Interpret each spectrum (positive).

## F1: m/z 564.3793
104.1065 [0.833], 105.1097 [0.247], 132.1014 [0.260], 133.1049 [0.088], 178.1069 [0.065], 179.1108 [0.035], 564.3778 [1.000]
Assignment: Tentatively LDGCC 22:6, CCC=CCC=CCC=CCC=CCC=CCC=CCCC(=O)OCC(O)COC(OCC[N+](C)(C)C)C(=O)[O-] or a related isomer (C32H51NO7, [M+H]+). The selected precursor is its M+2 isotope peak. Estimated probability 0.60. It comes off at 532 s.

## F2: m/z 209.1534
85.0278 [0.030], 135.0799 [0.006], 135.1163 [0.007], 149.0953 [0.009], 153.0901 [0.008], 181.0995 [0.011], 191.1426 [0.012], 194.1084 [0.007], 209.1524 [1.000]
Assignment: Likely formula C13H20O2 ([M+H]+, ion C13H21O2+). Estimated probability 0.86. It comes off at 533 s.
Annotated peaks: 85.0278 C4H5O2+ | 135.0799 C9H11O+ (C4H10O lost) | 135.1163 C10H15+ (C3H6O2 lost) | 149.0953 C10H13O+ (C3H8O lost) | 153.0901 C9H13O2+ (C4H8 lost) | 191.1426 C13H19O+ (H2O lost) | 209.1524 C13H21O2+ (precursor)

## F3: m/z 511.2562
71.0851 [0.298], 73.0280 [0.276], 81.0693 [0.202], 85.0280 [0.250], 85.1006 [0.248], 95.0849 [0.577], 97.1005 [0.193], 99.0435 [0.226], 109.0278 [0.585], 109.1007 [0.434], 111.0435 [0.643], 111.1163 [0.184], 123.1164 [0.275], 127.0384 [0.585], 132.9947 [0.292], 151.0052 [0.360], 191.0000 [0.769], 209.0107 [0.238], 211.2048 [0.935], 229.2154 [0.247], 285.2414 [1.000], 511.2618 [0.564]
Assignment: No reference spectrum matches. Tentative formulas, best first: C23H43O10S+, score 0.17. Low-mass fragments fit 127.0384 C6H7O3+, 123.1164 C9H15+, 111.1163 C8H15+, 111.0435 C6H7O2+, 109.1007 C8H13+, 109.0278 C6H5O2+, 99.0435 C5H7O2+, 97.1005 C7H13+, 95.0849 C7H11+, 85.1006 C6H13+, 85.0280 C4H5O2+, 81.0693 C6H9+, 73.0280 C3H5O2+, 71.0851 C5H11+. It comes off at 535 s.

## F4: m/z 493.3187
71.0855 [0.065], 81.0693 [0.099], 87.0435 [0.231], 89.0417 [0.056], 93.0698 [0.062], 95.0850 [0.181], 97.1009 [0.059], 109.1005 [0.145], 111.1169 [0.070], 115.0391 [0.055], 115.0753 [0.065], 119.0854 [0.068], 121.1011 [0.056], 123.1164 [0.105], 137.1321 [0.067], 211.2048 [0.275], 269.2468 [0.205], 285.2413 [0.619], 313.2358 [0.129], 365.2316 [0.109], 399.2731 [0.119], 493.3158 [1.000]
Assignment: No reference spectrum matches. Tentative formulas, best first: C25H49O7S+, score 0.82. The first would be C25H48O7S as [M+H]+. Under C25H49O7S+: fragments: 399.2731 C22H39O6+, 313.2358 C18H33O4+, 285.2413 C17H33O3+, 269.2468 C17H33O2+, 211.2048 C14H27O+, 137.1321 C10H17+, 123.1164 C9H15+, 121.1011 C9H13+, 119.0854 C9H11+, 115.0753 C6H11O2+, 115.0391 C5H7O3+, 111.1169 C8H15+, 109.1005 C8H13+, 97.1009 C7H13+, 95.0850 C7H11+, 93.0698 C7H9+, 89.0417 C4H9S+, 87.0435 C4H7O2+, 81.0693 C6H9+, 71.0855 C5H11+. It comes off at 537 s.

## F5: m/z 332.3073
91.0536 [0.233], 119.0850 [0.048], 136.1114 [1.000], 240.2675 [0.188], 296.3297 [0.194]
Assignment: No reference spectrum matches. Tentative formulas, best first: C20H43ClN+, score 0.11. Neutral losses: HCl to 296.3297. Low-mass fragments fit 136.1114 C9H14N+, 91.0536 C7H7+. Commonly read as 91.0536 (benzyl or tropylium), though other structures fit. It comes off at 541 s.

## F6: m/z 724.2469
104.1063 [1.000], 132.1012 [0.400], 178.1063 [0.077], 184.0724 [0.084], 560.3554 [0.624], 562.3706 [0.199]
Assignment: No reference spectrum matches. No formula scored well. Low-mass fragments fit 132.1012 C6H14NO2+, 104.1063 C5H14NO+. Commonly read as 104.1063 (choline), though other structures fit. It comes off at 542 s.

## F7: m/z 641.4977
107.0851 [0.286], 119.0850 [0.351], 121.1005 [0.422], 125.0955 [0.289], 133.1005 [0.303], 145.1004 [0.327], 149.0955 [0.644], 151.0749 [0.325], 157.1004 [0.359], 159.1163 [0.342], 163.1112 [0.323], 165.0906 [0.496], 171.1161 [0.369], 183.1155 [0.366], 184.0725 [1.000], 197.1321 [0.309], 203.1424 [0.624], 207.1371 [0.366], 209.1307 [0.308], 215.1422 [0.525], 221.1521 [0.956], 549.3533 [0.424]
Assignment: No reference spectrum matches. No formula scored well. Low-mass fragments fit 171.1161 C13H15+, 165.0906 C10H13O2+, 163.1112 C11H15O+, 159.1163 C12H15+, 157.1004 C12H13+, 151.0749 C9H11O2+, 149.0955 C10H13O+, 145.1004 C11H13+, 133.1005 C10H13+, 125.0955 C8H13O+, 121.1005 C9H13+, 119.0850 C9H11+, 107.0851 C8H11+. It comes off at 544 s.

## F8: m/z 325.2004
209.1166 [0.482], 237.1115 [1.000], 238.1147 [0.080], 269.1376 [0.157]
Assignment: Likely formula C18H28O5 ([M+H]+, ion C18H29O5+). Estimated probability 0.82. It comes off at 545 s.
Annotated peaks: 209.1166 C12H17O3+ | 237.1115 C13H17O4+ (C5H12O lost) | 269.1376 C14H21O5+ (C4H8 lost)

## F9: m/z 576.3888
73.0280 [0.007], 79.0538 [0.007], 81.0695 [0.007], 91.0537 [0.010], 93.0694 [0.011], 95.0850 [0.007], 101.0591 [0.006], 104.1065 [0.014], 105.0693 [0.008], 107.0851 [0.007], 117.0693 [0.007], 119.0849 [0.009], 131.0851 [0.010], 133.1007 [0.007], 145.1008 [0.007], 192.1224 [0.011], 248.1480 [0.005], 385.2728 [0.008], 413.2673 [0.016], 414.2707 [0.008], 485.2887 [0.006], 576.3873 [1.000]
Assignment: Ion formula probably C33H54NO7+. Estimated probability 0.70. It comes off at 545 s.
Annotated peaks: 73.0280 C3H5O2+ | 79.0538 C6H7+ | 81.0695 C6H9+ | 91.0537 C7H7+ | 93.0694 C7H9+ | 95.0850 C7H11+ | 101.0591 C5H9O2+ | 104.1065 C5H14NO+ | 105.0693 C8H9+ | 107.0851 C8H11+ | 117.0693 C9H9+ | 119.0849 C9H11+ | 131.0851 C10H11+ | 133.1007 C10H13+ | 145.1008 C11H13+ | 192.1224 C8H18NO4+ | 248.1480 C11H22NO5+ | 385.2728 C25H37O3+ | 413.2673 C26H37O4+ | 576.3873 C33H54NO7+ (precursor)

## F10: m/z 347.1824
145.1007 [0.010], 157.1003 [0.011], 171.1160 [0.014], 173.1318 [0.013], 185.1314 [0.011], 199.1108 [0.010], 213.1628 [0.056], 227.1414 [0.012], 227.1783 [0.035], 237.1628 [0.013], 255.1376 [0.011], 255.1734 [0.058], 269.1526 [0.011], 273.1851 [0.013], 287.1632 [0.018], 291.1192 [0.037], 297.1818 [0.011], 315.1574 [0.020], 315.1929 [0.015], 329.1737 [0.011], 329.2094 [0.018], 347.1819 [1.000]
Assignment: Ion formula probably C18H28NaO5+. Estimated probability 0.65. It comes off at 546 s.
Annotated peaks: 145.1007 C11H13+ | 157.1003 C12H13+ | 171.1160 C13H15+ | 173.1318 C13H17+ | 185.1314 C14H17+ | 213.1628 C16H21+ | 227.1414 C16H19O+ | 227.1783 C17H23+ | 255.1376 C17H19O2+ (CH9NaO3 lost) | 255.1734 C18H23O+ (H5NaO4 lost) | 269.1526 C18H21O2+ (H7NaO3 lost) | 287.1632 C18H23O3+ (H5NaO2 lost) | 291.1192 C14H20NaO5+ (C4H8 lost) | 347.1819 C18H28NaO5+ (precursor)

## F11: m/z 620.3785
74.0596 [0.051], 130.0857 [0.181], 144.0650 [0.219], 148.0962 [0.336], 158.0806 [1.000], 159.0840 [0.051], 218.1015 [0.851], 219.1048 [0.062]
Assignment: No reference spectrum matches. Tentative formulas, best first: C34H54NO9+, score 0.70. Under C34H54NO9+: fragments: 218.1015 C9H16NO5+, 158.0806 C7H12NO3+. It comes off at 548 s.

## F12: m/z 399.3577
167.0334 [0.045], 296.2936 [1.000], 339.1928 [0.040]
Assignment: Likely formula C23H46N2O3 ([M+H]+, ion C23H47N2O3+). Class: Carboxylic acids and derivatives. This scan alone may not settle the call. Estimated probability 0.90. It comes off at 550 s.
Annotated peaks: 296.2936 C19H38NO+
Structure candidates for C23H46N2O3 [M+H]+, most likely first: 0.46 pendecamaine, CCCCCCCCCCCCCCCC(=O)NCCC[N+](C)(C)CC(=O)[O-] | 0.54 not listed

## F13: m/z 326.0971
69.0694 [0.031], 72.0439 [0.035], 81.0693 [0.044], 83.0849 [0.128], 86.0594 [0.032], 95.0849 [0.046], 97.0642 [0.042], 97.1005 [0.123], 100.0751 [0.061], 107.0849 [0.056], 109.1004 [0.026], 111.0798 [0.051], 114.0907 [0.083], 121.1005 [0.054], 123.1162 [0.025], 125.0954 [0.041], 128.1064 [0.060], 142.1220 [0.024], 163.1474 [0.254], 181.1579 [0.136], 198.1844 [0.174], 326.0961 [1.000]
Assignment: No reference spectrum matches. No formula scored well. Low-mass fragments fit 128.1064 C7H14NO+, 125.0954 C8H13O+, 123.1162 C9H15+, 121.1005 C9H13+, 114.0907 C6H12NO+, 111.0798 C7H11O+, 109.1004 C8H13+, 107.0849 C8H11+, 100.0751 C5H10NO+, 97.1005 C7H13+, 97.0642 C6H9O+, 95.0849 C7H11+, 86.0594 C4H8NO+, 83.0849 C6H11+, 81.0693 C6H9+, 72.0439 C3H6NO+, 69.0694 C5H9+. It comes off at 550 s.

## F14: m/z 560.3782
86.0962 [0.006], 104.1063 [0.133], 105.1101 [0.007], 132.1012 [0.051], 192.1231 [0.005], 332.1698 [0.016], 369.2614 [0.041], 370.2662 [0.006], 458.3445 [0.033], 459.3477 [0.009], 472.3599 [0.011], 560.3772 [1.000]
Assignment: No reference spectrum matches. Tentative formulas, best first: C29H54NO9+, score 0.77. Under C29H54NO9+: fragment formulas: 472.3599 C26H50NO6+, 458.3445 C25H48NO6+, 369.2614 C21H37O5+, 332.1698 C15H26NO7+, 192.1231 C8H18NO4+, 132.1012 C6H14NO2+, 104.1063 C5H14NO+, 86.0962 C5H12N+. It comes off at 551 s.

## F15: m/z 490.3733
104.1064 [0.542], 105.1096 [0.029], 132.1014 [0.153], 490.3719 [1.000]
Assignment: [M+H]+ of C26H51NO7; probably LDGCC 16:0, CCCCCCCCCCCCCCCC(=O)OCC(O)COC(OCC[N+](C)(C)C)C(=O)[O-] or a near isomer. Estimated probability 0.84. It comes off at 552 s.
Annotated peaks: 104.1064 C5H14NO+ | 132.1014 C6H14NO2+ | 490.3719 C26H52NO7+ (precursor)
Structure candidates for C26H51NO7 [M+H]+, most likely first: 0.84 LDGCC 16:0, CCCCCCCCCCCCCCCC(=O)OCC(O)COC(OCC[N+](C)(C)C)C(=O)[O-] | 0.16 not listed

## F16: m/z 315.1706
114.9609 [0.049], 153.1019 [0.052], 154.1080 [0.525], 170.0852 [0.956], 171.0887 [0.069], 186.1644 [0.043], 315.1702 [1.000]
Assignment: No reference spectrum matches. No formula scored well. Low-mass fragments fit 154.1080 C6H12N5+, 153.1019 C8H13N2O+. It comes off at 557 s.

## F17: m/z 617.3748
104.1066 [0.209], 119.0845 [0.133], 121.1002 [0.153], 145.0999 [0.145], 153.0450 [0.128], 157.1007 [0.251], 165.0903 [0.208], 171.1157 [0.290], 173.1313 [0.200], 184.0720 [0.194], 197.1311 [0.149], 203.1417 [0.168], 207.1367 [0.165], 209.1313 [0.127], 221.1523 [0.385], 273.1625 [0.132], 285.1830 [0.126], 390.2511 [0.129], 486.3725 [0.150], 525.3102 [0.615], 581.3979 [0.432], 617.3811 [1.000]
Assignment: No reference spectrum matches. No formula scored well. Low-mass fragments fit 173.1313 C13H17+, 171.1157 C13H15+, 157.1007 C12H13+, 121.1002 C9H13+, 119.0845 C9H11+, 104.1066 C5H14NO+. Commonly read as 104.1066 (choline), though other structures fit. It comes off at 562 s.

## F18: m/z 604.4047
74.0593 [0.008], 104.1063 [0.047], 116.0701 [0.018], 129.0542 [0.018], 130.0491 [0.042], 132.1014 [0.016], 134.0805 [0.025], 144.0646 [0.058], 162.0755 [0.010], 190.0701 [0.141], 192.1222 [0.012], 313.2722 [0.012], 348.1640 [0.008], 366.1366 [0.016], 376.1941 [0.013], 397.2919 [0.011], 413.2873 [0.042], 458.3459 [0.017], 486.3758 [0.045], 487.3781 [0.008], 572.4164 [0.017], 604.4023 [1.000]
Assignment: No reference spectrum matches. No formula scored well. Neutral losses: C6H10O4 to 458.3459. Low-mass fragments fit 162.0755 C6H12NO4+, 144.0646 C6H10NO3+, 134.0805 C5H12NO3+, 132.1014 C6H14NO2+, 130.0491 C5H8NO3+, 129.0542 C6H9O3+, 116.0701 C5H10NO2+, 104.1063 C5H14NO+, 74.0593 C3H8NO+. Commonly read as 104.1063 (choline), though other structures fit. It comes off at 564 s.

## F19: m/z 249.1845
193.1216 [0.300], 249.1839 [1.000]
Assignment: Likely formula C16H24O2 ([M+H]+, ion C16H25O2+). Estimated probability 0.78. It comes off at 565 s.
Annotated peaks: 193.1216 C12H17O2+ (C4H8 lost) | 249.1839 C16H25O2+ (precursor)
Structure candidates for C16H24O2 [M+H]+, most likely first: 0.33 3',5'-Bis(tert-butyl)-4'-hydroxyacetophenone, CC(=O)c1cc(C(C)(C)C)c(O)c(C(C)(C)C)c1 | 0.67 not listed

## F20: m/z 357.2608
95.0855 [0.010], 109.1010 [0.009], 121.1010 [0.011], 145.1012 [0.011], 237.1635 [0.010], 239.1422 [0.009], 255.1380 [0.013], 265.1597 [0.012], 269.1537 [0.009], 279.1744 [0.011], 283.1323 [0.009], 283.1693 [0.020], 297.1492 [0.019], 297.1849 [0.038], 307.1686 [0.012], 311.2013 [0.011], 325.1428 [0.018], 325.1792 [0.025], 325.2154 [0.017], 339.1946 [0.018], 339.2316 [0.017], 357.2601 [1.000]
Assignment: Composition C18H38NaO5+; not identified further. Another ion of the same compound would help confirm this. It comes off at 569 s.

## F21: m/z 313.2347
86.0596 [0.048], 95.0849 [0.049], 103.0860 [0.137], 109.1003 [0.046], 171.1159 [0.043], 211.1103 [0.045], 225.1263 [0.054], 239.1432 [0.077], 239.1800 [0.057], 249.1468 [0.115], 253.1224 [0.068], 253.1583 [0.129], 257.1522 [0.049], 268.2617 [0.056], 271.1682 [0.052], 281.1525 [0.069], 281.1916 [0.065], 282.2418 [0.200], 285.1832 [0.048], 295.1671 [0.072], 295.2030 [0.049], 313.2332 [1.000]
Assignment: Composition C16H34NaO4+; not identified further. Another ion of the same compound would help confirm this. It comes off at 569 s.

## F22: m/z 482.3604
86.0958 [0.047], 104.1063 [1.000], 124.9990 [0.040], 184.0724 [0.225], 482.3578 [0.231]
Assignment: Likely the lipid LPC O-16:0 (C24H52NO6P, [M+H]+). Estimated probability 0.84. It comes off at 572 s.
Annotated peaks: 86.0958 C5H12N+ | 104.1063 C5H14NO+ | 124.9990 C2H6O4P+ | 184.0724 C5H15NO4P+ | 482.3578 C24H53NO6P+ (precursor)

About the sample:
Source given for the study: environmental samples
Mass spectrometer: LTQ Orbitrap Elite
Extract: PPL solid-phase extraction
Material: seawater or river water
Method: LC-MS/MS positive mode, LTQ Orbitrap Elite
Latitude and longitude as deposited: 32.58 N, 117.14 W
Setting: pier ocean water
Site: Imperial Beach
Title: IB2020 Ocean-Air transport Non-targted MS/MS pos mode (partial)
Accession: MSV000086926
